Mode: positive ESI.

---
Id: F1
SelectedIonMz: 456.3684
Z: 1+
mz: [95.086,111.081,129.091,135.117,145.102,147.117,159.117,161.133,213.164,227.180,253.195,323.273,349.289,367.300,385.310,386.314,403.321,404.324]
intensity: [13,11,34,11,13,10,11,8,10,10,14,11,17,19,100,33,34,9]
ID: [M+NH4]+ of C26H46O5; a weak lead is CC(O)C(O)CCC(C)C1CCC2C3C(O)CC4CC(O)CCC4(C)C3CC(O)C12C or something close to it. Class: Steroids and steroid derivatives. Elutes at 249 s.
Structure candidates for C26H46O5 [M+NH4]+, most likely first: CC(O)C(O)CCC(C)C1CCC2C3C(O)CC4CC(O)CCC4(C)C3CC(O)C12C, p=22%; CC(CCC(O)CCO)C1CCC2C3C(O)CC4CC(O)CCC4(C)C3CC(O)C12C, p=13%; none of these, p=65%
Peak formulas, by exact mass: 403.321 = C26H43O3+; 385.310 = C26H41O2+; 367.300 = C26H39O+; 323.273 = C24H35+; 227.180 = C17H23+; 213.164 = C16H21+; 161.133 = C12H17+; 159.117 = C12H15+; 147.117 = C11H15+; 145.102 = C11H13+; 135.117 = C10H15+; 129.091 = C7H13O2+; 111.081 = C7H11O+; 95.086 = C7H11+

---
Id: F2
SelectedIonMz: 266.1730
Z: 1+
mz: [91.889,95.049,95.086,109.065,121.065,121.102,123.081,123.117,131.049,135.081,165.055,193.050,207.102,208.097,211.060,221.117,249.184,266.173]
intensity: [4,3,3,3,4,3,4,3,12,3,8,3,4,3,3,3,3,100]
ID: The ion is C13H25NNaO3+. This ion alone may not settle the call. Elutes at 231 s.

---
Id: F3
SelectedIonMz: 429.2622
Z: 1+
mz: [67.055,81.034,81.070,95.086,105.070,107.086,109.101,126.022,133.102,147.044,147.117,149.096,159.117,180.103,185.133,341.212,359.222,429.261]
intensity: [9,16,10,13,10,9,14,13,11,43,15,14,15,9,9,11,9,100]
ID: Ion C24H38NaO5+, likely [M+Na]+ of C24H38O5; structure open. A better scan would help confirm this. Elutes at 243 s.
Structure candidates for C24H38O5 [M+Na]+, most likely first: 3-Dehydrocholic acid, CC(CCC(=O)O)C1CCC2C3C(O)CC4CC(=O)CCC4(C)C3CC(O)C12C, p=11%; Alfaprostol, COC(=O)CCCC=CCC1C(O)CC(O)C1C#CC(O)CCC1CCCCC1, p=9%; 3alpha,6beta,7beta-Trihydroxy-5beta-chol-22-en-24-oic Acid, CC(C=CC(=O)O)C1CCC2C3C(O)C(O)C4CC(O)CCC4(C)C3CCC12C, p=4%; none of these, p=76%
Peak formulas, by exact mass: 429.261 = C24H38NaO5+ (precursor); 359.222 = C22H31O4+; 341.212 = C22H29O3+; 185.133 = C14H17+; 159.117 = C12H15+; 149.096 = C10H13O+; 147.117 = C11H15+; 147.044 = C9H7O2+; 133.102 = C10H13+; 109.101 = C8H13+; 107.086 = C8H11+; 105.070 = C8H9+; 95.086 = C7H11+; 81.070 = C6H9+; 81.034 = C5H5O+; 67.055 = C5H7+

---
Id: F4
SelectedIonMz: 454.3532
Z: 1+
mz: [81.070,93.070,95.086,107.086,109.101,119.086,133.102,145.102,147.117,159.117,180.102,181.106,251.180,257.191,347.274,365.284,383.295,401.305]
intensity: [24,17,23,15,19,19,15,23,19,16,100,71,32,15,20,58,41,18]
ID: The ion is C26H48NO5+. A better scan would help confirm this. Elutes at 235 s.
Peak formulas, by exact mass: 401.305 = C26H41O3+; 383.295 = C26H39O2+; 365.284 = C26H37O+; 180.102 = C10H14NO2+; 159.117 = C12H15+; 147.117 = C11H15+; 145.102 = C11H13+; 133.102 = C10H13+; 119.086 = C9H11+; 109.101 = C8H13+; 107.086 = C8H11+; 95.086 = C7H11+; 93.070 = C7H9+; 81.070 = C6H9+

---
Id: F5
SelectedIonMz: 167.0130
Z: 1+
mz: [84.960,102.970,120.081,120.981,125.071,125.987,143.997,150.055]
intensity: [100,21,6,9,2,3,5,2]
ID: Probably not a sample metabolite as such: calcium adduct ion, CaC5H7N2O2+. Elutes at 227 s.

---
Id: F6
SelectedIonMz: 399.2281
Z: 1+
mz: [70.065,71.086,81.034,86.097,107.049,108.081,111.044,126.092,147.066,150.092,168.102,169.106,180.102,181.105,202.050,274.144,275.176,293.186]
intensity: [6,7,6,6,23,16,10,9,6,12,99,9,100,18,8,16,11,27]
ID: Ion C23H31N2O4+, likely [M+H]+ of C23H30N2O4; structure open. Elutes at 228 s.
Peak formulas, by exact mass: 293.186 = C16H25N2O3+; 275.176 = C16H23N2O2+; 274.144 = C16H20NO3+; 202.050 = C11H8NO3+; 180.102 = C10H14NO2+; 168.102 = C9H14NO2+; 150.092 = C9H12NO+; 147.066 = C6H11O4+; 126.092 = C7H12NO+; 111.044 = C6H7O2+; 108.081 = C7H10N+; 107.049 = C7H7O+; 86.097 = C5H12N+; 81.034 = C5H5O+; 71.086 = C5H11+; 70.065 = C4H8N+

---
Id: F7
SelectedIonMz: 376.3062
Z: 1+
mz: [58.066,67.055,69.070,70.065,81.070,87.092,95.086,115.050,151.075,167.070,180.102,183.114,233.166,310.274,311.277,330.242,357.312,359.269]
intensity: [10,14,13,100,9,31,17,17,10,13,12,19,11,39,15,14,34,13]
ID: Tentative composition C20H42NO5+. Elutes at 231 s.
Peak formulas, by exact mass: 310.274 = C19H36NO2+; 180.102 = C10H14NO2+; 167.070 = C9H11O3+; 151.075 = C9H11O2+; 95.086 = C7H11+; 81.070 = C6H9+; 69.070 = C5H9+; 67.055 = C5H7+

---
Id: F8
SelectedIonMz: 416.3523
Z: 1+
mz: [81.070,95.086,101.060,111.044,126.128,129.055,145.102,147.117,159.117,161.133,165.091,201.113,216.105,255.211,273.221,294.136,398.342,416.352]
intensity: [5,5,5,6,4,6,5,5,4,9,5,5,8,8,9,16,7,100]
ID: The ion is C27H46NO2+. Elutes at 242 s.
Peak formulas, by exact mass: 416.352 = C27H46NO2+ (precursor); 398.342 = C27H44NO+; 273.221 = C19H29O+; 255.211 = C19H27+; 165.091 = C10H13O2+; 161.133 = C12H17+; 159.117 = C12H15+; 147.117 = C11H15+; 145.102 = C11H13+; 126.128 = C8H16N+; 111.044 = C6H7O2+; 101.060 = C5H9O2+; 95.086 = C7H11+; 81.070 = C6H9+

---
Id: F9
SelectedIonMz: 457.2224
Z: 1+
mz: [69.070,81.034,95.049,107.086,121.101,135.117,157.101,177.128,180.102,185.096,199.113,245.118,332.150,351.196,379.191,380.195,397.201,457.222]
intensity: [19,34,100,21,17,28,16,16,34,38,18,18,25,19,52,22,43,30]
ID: Ion C26H33O7+, likely [M+H]+ of C26H32O7; structure open. Elutes at 229 s.
Peak formulas, by exact mass: 457.222 = C26H33O7+ (precursor); 397.201 = C24H29O5+; 379.191 = C24H27O4+; 351.196 = C23H27O3+; 245.118 = C15H17O3+; 199.113 = C14H15O+; 185.096 = C13H13O+; 177.128 = C12H17O+; 157.101 = C12H13+; 135.117 = C10H15+; 121.101 = C9H13+; 107.086 = C8H11+; 95.049 = C6H7O+; 81.034 = C5H5O+; 69.070 = C5H9+

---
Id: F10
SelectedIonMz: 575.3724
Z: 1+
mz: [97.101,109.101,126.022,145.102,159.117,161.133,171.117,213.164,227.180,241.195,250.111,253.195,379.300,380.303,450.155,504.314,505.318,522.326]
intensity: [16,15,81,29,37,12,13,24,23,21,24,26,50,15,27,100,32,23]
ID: [M+NH4]+ of C29H51NO7S; a weak lead is CC(CCCC(C)C1CCC2C3C(O)CC4CC(O)CCC4(C)C3CC(O)C12C)C(=O)NCCS(=O)(=O)O or something close to it. Class: Steroids and steroid derivatives. Elutes at 248 s.
Structure candidates for C29H51NO7S [M+NH4]+, most likely first: CC(CCCC(C)C1CCC2C3C(O)CC4CC(O)CCC4(C)C3CC(O)C12C)C(=O)NCCS(=O)(=O)O, p=25%; none of these, p=75%
Peak formulas, by exact mass: 522.326 = C29H48NO5S+; 504.314 = C29H46NO4S+; 253.195 = C19H25+; 250.111 = C10H20NO4S+; 241.195 = C18H25+; 227.180 = C17H23+; 213.164 = C16H21+; 171.117 = C13H15+; 161.133 = C12H17+; 159.117 = C12H15+; 145.102 = C11H13+; 126.022 = C2H8NO3S+; 109.101 = C8H13+; 97.101 = C7H13+

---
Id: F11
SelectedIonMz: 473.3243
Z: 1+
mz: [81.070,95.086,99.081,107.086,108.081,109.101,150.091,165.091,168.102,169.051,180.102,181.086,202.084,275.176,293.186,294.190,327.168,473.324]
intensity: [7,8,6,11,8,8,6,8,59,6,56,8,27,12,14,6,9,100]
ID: Tentative composition C27H46NaO5+. This ion alone may not settle the call. Some main peaks are unassigned, so the spectrum may be mixed. Elutes at 244 s.

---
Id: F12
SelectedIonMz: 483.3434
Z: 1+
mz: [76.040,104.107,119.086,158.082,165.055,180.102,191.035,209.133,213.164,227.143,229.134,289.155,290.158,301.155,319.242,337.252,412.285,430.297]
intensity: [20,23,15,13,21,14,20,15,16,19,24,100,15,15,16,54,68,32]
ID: The ion is C26H47N2O6+. Elutes at 235 s.
Peak formulas, by exact mass: 430.297 = C26H40NO4+; 412.285 = C26H38NO3+; 337.252 = C24H33O+; 319.242 = C24H31+; 229.134 = C14H17N2O+; 227.143 = C16H19O+; 213.164 = C16H21+; 209.133 = C16H17+; 191.035 = C10H7O4+; 180.102 = C10H14NO2+; 165.055 = C9H9O3+; 158.082 = C7H12NO3+; 119.086 = C9H11+; 104.107 = C5H14NO+; 76.040 = C2H6NO2+

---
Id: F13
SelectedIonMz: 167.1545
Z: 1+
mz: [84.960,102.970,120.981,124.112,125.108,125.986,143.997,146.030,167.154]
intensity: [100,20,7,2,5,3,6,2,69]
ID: Tentative composition C10H19N2+. This spectrum alone may not be enough to confirm it. Some main peaks are unassigned, so the spectrum may be mixed. Elutes at 245 s.

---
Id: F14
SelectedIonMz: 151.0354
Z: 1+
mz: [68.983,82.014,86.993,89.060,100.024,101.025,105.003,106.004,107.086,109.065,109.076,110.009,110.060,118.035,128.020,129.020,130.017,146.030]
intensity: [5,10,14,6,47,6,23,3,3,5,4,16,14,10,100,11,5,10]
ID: Probably not a sample metabolite as such: magnesium adduct ion, MgC5H7N2O2+. Elutes at 245 s.

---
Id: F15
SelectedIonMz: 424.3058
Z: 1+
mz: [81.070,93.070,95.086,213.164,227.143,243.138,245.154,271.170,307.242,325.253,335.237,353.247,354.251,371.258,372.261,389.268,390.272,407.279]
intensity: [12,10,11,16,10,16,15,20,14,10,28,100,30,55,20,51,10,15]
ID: Likely 7-Ketodeoxycholic acid, CC(CCC(=O)O)C1CCC2C3C(=O)CC4CC(O)CCC4(C)C3CC(O)C12C or a close isomer (C24H38O5, [M+NH4]+). Class: Steroids and steroid derivatives. Elutes at 241 s.
Structure candidates for C24H38O5 [M+NH4]+, most likely first: 7-Ketodeoxycholic acid, CC(CCC(=O)O)C1CCC2C3C(=O)CC4CC(O)CCC4(C)C3CC(O)C12C, p=44%; none of these, p=56%
Peak formulas, by exact mass: 407.279 = C24H39O5+; 389.268 = C24H37O4+; 371.258 = C24H35O3+; 353.247 = C24H33O2+; 335.237 = C24H31O+; 325.253 = C23H33O+; 307.242 = C23H31+; 227.143 = C16H19O+; 213.164 = C16H21+; 95.086 = C7H11+; 93.070 = C7H9+; 81.070 = C6H9+

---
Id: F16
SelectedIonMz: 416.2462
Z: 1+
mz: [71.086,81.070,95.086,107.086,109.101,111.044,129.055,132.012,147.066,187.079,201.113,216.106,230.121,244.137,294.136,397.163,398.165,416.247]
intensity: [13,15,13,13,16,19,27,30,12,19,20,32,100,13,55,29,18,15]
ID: Formula candidates: C21H38NO5S+ 0.58. The first would be C21H37NO5S as [M+H]+. If C21H38NO5S+: fragments: 294.136 C12H24NO5S+, 244.137 C12H22NO2S+, 230.121 C11H20NO2S+, 216.106 C10H18NO2S+, 201.113 C10H17O4+, 187.079 C9H15O2S+, 147.066 C6H11O4+, 132.012 C4H6NO2S+, 129.055 C6H9O3+, 111.044 C6H7O2+, 109.101 C8H13+, 107.086 C8H11+, 95.086 C7H11+, 81.070 C6H9+, 71.086 C5H11+. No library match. Elutes at 236 s.

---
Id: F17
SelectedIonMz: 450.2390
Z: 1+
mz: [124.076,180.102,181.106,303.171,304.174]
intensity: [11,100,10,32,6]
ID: Formula candidates: C26H32N3O4+ 0.79. The first would be C26H31N3O4 as [M+H]+. If C26H32N3O4+: main product ions: 303.171 C17H23N2O3+, 180.102 C10H14NO2+, 124.076 C7H10NO+. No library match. Elutes at 235 s.

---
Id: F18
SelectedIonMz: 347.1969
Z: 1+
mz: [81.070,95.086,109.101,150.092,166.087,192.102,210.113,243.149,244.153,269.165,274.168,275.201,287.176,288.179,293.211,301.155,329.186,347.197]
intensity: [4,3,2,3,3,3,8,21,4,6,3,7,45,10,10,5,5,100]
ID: Tentative composition C19H27N2O4+. Elutes at 228 s.
Peak formulas, by exact mass: 347.197 = C19H27N2O4+ (precursor); 329.186 = C19H25N2O3+; 301.155 = C17H21N2O3+; 287.176 = C17H23N2O2+; 275.201 = C18H27O2+; 269.165 = C17H21N2O+; 243.149 = C15H19N2O+; 210.113 = C11H16NO3+; 192.102 = C11H14NO2+; 166.087 = C9H12NO2+; 150.092 = C9H12NO+; 109.101 = C8H13+; 95.086 = C7H11+; 81.070 = C6H9+

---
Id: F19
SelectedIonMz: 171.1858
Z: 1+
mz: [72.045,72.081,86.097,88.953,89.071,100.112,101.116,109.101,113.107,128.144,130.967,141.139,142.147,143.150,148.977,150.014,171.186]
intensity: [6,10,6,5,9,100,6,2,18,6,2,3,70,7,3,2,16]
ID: Ion C10H23N2+, likely [M+H]+ of C10H22N2; structure open. Elutes at 241 s.
Structure candidates for C10H22N2 [M+H]+, most likely first: N,N,N',N'-tetraethylethene-1,2-diamine, CCN(C=CN(CC)CC)CC, p=17%; none of these, p=83%
Peak formulas, by exact mass: 171.186 = C10H23N2+ (precursor); 128.144 = C8H18N+; 113.107 = C6H13N2+; 100.112 = C6H14N+; 86.097 = C5H12N+; 72.081 = C4H10N+

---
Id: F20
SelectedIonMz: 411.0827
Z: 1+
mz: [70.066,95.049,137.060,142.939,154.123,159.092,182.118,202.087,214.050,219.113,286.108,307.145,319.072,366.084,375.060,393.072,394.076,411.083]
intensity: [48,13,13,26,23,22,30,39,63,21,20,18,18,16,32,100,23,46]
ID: The ion is C20H15N2O8+. A better scan would help confirm this. Elutes at 231 s.

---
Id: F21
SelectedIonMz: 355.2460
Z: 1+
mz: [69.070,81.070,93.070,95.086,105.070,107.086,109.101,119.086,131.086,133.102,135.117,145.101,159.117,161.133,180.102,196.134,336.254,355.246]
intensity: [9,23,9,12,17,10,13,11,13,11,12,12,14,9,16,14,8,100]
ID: Small ions: 161.133 C12H17+, 159.117 C12H15+, 145.101 C11H13+, 135.117 C10H15+, 133.102 C10H13+, 131.086 C10H11+, 119.086 C9H11+, 109.101 C8H13+, 107.086 C8H11+, 105.070 C8H9+, 95.086 C7H11+, 93.070 C7H9+, 81.070 C6H9+, 69.070 C5H9+. No confident formula. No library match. Elutes at 229 s.

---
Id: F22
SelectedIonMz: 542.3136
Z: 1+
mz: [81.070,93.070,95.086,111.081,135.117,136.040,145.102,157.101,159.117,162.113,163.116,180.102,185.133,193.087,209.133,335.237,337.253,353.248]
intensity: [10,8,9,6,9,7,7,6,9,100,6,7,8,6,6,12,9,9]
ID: Small ions: 162.113 C7H16NO3+, 159.117 C12H15+, 157.101 C12H13+, 145.102 C11H13+, 135.117 C10H15+, 111.081 C7H11O+, 95.086 C7H11+, 93.070 C7H9+, 81.070 C6H9+. Formula candidates: C31H44NO7+ 0.17. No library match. Elutes at 246 s.

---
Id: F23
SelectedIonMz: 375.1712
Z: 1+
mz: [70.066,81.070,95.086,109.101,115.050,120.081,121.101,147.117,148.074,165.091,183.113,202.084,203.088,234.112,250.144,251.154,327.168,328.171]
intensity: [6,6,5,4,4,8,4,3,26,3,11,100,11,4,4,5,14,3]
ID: Neutral losses: CH4S to 327.168. Small ions: 120.081 C8H10N+, 81.070 C6H9+, 70.066 C4H8N+. No confident formula. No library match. Elutes at 228 s.

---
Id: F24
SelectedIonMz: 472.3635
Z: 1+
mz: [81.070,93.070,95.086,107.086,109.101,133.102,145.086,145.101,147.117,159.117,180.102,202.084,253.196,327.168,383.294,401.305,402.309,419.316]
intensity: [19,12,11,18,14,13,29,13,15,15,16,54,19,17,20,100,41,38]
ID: [M+NH4]+ of C26H46O6; a weak lead is 27-Norcholestanehexol, CC(CCC(O)C(O)CO)C1CCC2C3C(O)CC4CC(O)CCC4(C)C3CC(O)C12C or something close to it. Class: Steroids and steroid derivatives. Elutes at 229 s.
Structure candidates for C26H46O6 [M+NH4]+, most likely first: 27-Norcholestanehexol, CC(CCC(O)C(O)CO)C1CCC2C3C(O)CC4CC(O)CCC4(C)C3CC(O)C12C, p=32%; none of these, p=68%
Peak formulas, by exact mass: 419.316 = C26H43O4+; 401.305 = C26H41O3+; 383.294 = C26H39O2+; 253.196 = C19H25+; 180.102 = C10H14NO2+; 159.117 = C12H15+; 147.117 = C11H15+; 145.101 = C11H13+; 145.086 = C7H13O3+; 133.102 = C10H13+; 109.101 = C8H13+; 107.086 = C8H11+; 95.086 = C7H11+; 93.070 = C7H9+; 81.070 = C6H9+

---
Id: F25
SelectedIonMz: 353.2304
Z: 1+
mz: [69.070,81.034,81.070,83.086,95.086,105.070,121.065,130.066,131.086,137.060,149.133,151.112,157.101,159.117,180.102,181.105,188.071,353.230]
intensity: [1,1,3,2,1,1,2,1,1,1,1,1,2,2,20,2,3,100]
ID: Tentative composition C18H34NaO5+. A better scan would help confirm this. Elutes at 230 s.

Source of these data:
Species: Homo sapiens
Instrument: Q Exactive
Preparation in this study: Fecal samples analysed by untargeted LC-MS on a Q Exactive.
Material: feces
Clinical group: inflammatory bowel disease
Data set: IBD Stool Samples Metabolomics
Keywords: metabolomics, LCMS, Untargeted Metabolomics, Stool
